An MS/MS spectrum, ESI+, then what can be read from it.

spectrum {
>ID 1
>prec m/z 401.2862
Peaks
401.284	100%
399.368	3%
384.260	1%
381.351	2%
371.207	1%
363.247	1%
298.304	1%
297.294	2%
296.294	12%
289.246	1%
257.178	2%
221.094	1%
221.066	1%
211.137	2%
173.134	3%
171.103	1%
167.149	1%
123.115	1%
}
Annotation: Unknown. Observed at 354 s.

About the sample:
Organism: Homo sapiens
Acquired on: maXis
Study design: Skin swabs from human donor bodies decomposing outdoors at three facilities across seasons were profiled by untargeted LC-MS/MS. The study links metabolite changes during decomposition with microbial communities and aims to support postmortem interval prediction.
Extract: 80% methanol
Treatment: decomposition of donor body outdoors
Material: skin swab
Method: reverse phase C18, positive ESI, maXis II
Clinical group: deceased
Title: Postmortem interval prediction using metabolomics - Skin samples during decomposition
